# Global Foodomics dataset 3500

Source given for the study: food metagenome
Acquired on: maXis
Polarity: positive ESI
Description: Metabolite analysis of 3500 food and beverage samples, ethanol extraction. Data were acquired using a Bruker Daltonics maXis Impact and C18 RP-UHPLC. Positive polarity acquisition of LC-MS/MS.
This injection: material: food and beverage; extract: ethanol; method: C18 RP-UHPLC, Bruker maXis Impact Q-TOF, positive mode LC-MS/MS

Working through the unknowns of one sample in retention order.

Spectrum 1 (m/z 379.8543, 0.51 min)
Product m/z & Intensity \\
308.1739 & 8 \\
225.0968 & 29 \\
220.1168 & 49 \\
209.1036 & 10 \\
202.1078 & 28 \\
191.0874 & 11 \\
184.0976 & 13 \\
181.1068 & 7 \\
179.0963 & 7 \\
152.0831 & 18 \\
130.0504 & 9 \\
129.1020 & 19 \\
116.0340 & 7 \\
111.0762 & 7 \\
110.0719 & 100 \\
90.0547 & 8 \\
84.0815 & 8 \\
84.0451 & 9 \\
By mass alone: 130.0504 C5H8NO3+, 129.1020 C6H13N2O+, 116.0340 C4H6NO3+, 110.0719 C5H8N3+, 90.0547 C3H8NO2+, 84.0451 C4H6NO+. Possible markers: 110.0719 (histidine immonium). No formula scored well. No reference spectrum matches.

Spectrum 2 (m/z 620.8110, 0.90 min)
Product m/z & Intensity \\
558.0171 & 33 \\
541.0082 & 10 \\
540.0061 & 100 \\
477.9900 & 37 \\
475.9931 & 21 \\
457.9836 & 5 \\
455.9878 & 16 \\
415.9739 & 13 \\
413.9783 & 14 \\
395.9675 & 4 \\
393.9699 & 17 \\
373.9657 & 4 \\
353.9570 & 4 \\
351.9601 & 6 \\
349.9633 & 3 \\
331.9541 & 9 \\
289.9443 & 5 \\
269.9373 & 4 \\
Reads as inorganic or metal-containing ion.

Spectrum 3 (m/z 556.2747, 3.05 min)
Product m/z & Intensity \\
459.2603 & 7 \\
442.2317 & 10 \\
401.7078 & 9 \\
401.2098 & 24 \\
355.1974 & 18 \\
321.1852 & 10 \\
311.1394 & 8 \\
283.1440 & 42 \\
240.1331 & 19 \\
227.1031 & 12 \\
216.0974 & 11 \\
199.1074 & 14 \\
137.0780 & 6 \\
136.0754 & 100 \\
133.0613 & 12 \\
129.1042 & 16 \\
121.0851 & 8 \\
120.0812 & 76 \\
Likely formula C28H37N5O7 ([M+H]+, ion C28H38N5O7+).
Fragment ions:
  120.0812 C8H10N+
  133.0613 C4H9N2O3+
  136.0754 C8H10NO+
  199.1074 C9H15N2O3+
  216.0974 C8H14N3O4+
  227.1031 C10H15N2O4+
  283.1440 C17H19N2O2+
  311.1394 C18H19N2O3+
  321.1852 C22H25O2+
  355.1974 C16H27N4O5+
  401.2098 C25H27N3O2+•
  442.2317 C19H32N5O7+
  459.2603 C24H35N4O5+ (C4H3NO2 lost)

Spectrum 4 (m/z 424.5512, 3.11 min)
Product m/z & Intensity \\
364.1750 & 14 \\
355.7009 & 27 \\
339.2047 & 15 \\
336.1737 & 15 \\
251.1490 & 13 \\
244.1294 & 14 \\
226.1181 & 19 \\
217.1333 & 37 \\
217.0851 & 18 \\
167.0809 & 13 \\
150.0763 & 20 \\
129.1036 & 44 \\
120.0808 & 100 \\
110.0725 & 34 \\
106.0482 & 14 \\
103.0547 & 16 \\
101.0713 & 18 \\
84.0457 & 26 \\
By mass alone: 150.0763 C5H12NO4+, 120.0808 C8H10N+, 103.0547 C8H7+, 101.0713 C4H9N2O+. Possible markers: 120.0808 (phenylalanine immonium). No formula scored well. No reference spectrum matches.

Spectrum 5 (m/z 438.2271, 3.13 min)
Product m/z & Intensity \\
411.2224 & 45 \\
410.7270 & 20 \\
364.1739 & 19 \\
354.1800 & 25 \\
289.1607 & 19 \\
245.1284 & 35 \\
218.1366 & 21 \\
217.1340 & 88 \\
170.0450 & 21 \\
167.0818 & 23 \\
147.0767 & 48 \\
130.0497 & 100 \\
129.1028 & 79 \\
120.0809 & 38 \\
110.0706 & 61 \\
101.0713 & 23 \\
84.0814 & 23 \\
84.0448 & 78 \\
By mass alone: 170.0450 C7H8NO4+, 167.0818 C8H11N2O2+, 147.0767 C5H11N2O3+, 130.0497 C5H8NO3+, 129.1028 C6H13N2O+, 120.0809 C8H10N+, 101.0713 C4H9N2O+, 84.0814 C5H10N+, 84.0448 C4H6NO+. Possible markers: 120.0809 (phenylalanine immonium), 84.0814 (lysine or pipecolate immonium), 84.0448 (glutamate or glutamine fragment). No formula scored well. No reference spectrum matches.

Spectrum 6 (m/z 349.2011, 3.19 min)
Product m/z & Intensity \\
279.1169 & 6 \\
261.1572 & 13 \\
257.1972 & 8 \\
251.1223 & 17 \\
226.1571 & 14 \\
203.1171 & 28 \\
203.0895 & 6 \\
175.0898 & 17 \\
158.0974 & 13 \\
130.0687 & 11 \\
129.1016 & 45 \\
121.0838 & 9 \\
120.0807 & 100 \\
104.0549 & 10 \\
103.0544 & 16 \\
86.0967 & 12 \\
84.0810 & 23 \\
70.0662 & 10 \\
By mass alone: 120.0807 C8H10N+, 103.0544 C8H7+, 86.0967 C5H12N+, 84.0810 C5H10N+. Possible markers: 120.0807 (phenylalanine immonium), 84.0810 (lysine or pipecolate immonium). No formula scored well. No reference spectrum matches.

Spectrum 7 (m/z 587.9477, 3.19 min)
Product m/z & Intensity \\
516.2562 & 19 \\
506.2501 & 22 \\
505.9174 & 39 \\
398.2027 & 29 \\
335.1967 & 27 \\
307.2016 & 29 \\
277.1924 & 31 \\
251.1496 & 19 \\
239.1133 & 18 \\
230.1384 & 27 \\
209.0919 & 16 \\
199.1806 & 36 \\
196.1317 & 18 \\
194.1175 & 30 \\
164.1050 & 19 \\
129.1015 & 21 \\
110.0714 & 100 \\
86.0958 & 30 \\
By mass alone: 110.0714 C5H8N3+. Possible markers: 110.0714 (histidine immonium). No formula scored well. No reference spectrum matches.

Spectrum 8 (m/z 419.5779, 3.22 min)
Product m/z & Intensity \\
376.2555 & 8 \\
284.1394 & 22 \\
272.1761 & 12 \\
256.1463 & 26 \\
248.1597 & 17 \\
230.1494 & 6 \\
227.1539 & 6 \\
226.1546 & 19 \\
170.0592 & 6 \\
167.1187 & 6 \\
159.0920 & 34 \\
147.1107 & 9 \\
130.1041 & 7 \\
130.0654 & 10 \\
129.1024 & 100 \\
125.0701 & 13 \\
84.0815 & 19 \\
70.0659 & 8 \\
By mass alone: 167.1187 C9H15N2O+, 159.0920 C10H11N2+, 130.0654 C9H8N+, 129.1024 C6H13N2O+. Possible markers: 159.0920 (tryptophan immonium). No formula scored well. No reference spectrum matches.

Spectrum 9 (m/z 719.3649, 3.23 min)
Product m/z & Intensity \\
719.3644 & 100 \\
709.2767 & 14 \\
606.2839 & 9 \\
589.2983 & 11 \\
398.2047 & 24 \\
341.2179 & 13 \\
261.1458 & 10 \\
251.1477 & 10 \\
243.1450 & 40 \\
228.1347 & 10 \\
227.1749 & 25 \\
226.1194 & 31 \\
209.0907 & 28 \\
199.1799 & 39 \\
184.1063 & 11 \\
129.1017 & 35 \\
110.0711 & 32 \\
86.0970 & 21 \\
By mass alone: 110.0711 C5H8N3+, 86.0970 C5H12N+. Possible markers: 110.0711 (histidine immonium), 86.0970 (leucine or isoleucine immonium). No formula scored well. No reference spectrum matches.

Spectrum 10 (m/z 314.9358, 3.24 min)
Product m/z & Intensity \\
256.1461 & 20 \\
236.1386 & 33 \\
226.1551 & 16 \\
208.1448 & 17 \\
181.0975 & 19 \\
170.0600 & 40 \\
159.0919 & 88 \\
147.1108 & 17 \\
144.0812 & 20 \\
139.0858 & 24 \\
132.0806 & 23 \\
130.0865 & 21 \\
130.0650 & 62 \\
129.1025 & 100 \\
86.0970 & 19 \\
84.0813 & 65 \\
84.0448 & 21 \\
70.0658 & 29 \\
By mass alone: 86.0970 C5H12N+, 84.0813 C5H10N+, 84.0448 C4H6NO+. Possible markers: 86.0970 (leucine or isoleucine immonium), 84.0813 (lysine or pipecolate immonium), 84.0448 (glutamate or glutamine fragment). No formula scored well. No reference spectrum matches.

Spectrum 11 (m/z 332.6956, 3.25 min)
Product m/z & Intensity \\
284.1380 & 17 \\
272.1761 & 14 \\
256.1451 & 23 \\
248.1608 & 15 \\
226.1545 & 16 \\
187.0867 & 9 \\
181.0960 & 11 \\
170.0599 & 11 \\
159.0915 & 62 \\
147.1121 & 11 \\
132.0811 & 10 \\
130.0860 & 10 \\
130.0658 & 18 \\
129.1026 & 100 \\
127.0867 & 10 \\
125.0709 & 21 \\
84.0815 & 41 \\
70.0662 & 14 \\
By mass alone: 132.0811 C9H10N+, 130.0860 C6H12NO2+, 130.0658 C9H8N+, 129.1026 C6H13N2O+, 127.0867 C6H11N2O+, 125.0709 C6H9N2O+. Possible markers: 130.0658 (indole methylene). No formula scored well. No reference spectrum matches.

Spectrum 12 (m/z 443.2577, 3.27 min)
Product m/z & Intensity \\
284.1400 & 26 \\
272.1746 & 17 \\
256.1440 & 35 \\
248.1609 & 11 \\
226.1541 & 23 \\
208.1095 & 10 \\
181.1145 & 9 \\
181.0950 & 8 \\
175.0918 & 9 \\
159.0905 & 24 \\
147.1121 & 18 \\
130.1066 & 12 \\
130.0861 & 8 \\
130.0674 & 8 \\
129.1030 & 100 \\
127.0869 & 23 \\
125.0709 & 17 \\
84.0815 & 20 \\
By mass alone: 130.0861 C6H12NO2+, 127.0869 C6H11N2O+, 125.0709 C6H9N2O+. No formula scored well. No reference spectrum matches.

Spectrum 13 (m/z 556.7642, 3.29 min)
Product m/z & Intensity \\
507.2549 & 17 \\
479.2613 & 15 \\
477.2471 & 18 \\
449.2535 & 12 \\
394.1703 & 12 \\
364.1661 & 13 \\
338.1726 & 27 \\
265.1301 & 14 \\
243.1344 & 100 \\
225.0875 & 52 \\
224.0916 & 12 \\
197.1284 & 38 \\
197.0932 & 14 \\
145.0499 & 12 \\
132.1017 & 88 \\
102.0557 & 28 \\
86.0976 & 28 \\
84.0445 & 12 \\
By mass alone: 145.0499 C6H9O4+, 132.1017 C6H14NO2+, 84.0445 C4H6NO+. No formula scored well. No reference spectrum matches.

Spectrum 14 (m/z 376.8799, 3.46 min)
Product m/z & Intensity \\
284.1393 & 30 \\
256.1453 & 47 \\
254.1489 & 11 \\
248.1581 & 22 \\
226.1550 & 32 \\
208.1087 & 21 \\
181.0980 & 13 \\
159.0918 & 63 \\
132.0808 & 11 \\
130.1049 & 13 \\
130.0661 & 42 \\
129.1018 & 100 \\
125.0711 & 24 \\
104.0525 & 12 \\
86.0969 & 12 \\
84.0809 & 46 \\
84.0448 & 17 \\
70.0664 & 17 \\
By mass alone: 159.0918 C10H11N2+, 132.0808 C9H10N+, 125.0711 C6H9N2O+, 86.0969 C5H12N+, 84.0809 C5H10N+, 84.0448 C4H6NO+. Possible markers: 159.0918 (tryptophan immonium), 84.0809 (lysine or pipecolate immonium), 84.0448 (glutamate or glutamine fragment). No formula scored well. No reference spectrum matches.

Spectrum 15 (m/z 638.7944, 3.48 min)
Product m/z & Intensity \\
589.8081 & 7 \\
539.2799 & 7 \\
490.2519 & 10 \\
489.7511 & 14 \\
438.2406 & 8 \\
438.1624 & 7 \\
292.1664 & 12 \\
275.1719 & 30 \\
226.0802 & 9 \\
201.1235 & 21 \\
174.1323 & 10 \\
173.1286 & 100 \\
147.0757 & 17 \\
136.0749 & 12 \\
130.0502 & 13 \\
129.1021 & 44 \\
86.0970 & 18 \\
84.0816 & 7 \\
By mass alone: 173.1286 C8H17N2O2+, 130.0502 C5H8NO3+, 129.1021 C6H13N2O+, 86.0970 C5H12N+. Possible markers: 86.0970 (leucine or isoleucine immonium). No formula scored well. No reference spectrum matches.

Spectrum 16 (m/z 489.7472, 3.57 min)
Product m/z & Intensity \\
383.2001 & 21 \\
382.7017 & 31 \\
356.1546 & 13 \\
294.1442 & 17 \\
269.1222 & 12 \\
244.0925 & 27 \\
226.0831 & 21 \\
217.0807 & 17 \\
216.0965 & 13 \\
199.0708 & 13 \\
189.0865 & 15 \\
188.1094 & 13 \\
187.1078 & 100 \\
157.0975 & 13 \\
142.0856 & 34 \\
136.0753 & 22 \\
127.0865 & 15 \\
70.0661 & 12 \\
By mass alone: 157.0975 C7H13N2O2+, 127.0865 C6H11N2O+. No formula scored well. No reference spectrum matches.

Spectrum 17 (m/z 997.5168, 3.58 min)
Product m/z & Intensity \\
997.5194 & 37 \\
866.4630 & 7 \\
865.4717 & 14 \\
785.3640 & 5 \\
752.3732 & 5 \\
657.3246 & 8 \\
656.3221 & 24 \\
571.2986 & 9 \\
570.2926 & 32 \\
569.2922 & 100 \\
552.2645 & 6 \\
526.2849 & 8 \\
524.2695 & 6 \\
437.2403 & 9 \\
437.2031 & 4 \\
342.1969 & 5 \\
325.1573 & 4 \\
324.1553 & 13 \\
Tentative composition C42H74N10NaO16+. This ion alone may not settle the call.
Fragment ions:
  752.3732 C35H54N5O13+
  865.4717 C34H68N9NaO15+•
  997.5194 C42H74N10NaO16+ (precursor)

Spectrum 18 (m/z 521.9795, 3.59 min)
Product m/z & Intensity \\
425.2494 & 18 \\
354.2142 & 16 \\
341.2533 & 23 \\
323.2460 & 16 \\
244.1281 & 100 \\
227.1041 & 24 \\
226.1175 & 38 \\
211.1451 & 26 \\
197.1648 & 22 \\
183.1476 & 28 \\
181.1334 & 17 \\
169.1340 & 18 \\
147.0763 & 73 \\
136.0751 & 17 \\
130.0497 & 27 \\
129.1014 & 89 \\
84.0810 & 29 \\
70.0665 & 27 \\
By mass alone: 169.1340 C9H17N2O+, 147.0763 C5H11N2O3+, 130.0497 C5H8NO3+, 84.0810 C5H10N+. Possible markers: 84.0810 (lysine or pipecolate immonium). No formula scored well. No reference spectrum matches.

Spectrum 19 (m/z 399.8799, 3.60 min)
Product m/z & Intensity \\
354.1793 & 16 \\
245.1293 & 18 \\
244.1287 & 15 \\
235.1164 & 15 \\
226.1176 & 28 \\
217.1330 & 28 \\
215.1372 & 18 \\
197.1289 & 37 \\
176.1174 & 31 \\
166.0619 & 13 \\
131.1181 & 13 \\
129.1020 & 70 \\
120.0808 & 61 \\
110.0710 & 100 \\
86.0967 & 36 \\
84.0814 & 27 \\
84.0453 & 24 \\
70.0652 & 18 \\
By mass alone: 131.1181 C6H15N2O+, 129.1020 C6H13N2O+, 120.0808 C8H10N+, 110.0710 C5H8N3+, 86.0967 C5H12N+, 84.0814 C5H10N+, 70.0652 C4H8N+. Possible markers: 120.0808 (phenylalanine immonium), 110.0710 (histidine immonium), 86.0967 (leucine or isoleucine immonium). No formula scored well. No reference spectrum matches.

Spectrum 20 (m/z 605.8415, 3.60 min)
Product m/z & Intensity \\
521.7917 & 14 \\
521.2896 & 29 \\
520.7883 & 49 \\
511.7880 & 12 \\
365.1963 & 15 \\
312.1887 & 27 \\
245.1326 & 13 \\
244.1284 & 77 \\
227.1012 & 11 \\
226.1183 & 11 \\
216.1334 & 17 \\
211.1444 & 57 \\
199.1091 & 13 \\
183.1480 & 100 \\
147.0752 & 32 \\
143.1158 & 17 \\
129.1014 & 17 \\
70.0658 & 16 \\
By mass alone: 70.0658 C4H8N+. Possible markers: 70.0658 (proline immonium). No formula scored well. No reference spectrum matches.

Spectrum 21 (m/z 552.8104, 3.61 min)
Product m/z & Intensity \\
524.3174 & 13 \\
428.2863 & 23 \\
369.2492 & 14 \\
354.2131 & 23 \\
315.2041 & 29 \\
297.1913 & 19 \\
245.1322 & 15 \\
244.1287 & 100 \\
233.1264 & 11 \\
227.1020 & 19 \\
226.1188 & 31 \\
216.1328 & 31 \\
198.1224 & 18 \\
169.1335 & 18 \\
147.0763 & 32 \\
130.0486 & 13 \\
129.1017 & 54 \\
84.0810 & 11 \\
By mass alone: 169.1335 C9H17N2O+, 147.0763 C5H11N2O3+, 84.0810 C5H10N+. No formula scored well. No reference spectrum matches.

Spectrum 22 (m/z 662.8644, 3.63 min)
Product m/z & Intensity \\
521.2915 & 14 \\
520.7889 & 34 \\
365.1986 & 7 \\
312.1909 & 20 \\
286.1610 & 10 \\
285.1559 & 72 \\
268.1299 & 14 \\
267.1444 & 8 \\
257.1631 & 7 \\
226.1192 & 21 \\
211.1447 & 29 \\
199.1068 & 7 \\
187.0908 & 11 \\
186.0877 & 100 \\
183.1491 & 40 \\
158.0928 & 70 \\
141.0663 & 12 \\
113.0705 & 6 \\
By mass alone: 158.0928 C6H12N3O2+, 141.0663 C6H9N2O2+. No formula scored well. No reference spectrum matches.

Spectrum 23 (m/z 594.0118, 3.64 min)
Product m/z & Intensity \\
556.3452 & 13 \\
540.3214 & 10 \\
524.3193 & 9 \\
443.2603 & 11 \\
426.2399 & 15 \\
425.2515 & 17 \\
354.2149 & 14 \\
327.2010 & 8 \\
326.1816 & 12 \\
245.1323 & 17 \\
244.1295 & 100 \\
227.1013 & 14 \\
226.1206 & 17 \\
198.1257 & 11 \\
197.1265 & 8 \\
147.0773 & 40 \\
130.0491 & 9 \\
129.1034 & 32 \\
No formula scored well. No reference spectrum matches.

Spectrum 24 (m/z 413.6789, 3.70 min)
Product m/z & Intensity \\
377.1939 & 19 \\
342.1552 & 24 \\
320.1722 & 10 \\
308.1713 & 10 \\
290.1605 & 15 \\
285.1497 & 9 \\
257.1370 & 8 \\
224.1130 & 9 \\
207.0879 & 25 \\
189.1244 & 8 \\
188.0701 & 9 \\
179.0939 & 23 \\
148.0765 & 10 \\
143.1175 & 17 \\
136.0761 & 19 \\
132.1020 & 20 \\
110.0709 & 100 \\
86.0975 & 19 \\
By mass alone: 136.0761 C8H10NO+, 132.1020 C6H14NO2+. Possible markers: 136.0761 (tyrosine immonium). No formula scored well. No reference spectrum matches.

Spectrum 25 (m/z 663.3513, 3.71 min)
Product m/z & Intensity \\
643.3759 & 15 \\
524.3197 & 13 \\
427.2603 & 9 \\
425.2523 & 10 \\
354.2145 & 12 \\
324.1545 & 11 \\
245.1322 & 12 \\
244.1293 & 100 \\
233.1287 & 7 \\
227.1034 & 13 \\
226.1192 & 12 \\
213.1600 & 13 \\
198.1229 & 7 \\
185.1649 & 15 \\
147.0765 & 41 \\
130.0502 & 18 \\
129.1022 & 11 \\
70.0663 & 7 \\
By mass alone: 147.0765 C5H11N2O3+, 130.0502 C5H8NO3+, 129.1022 C6H13N2O+. No formula scored well. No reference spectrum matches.
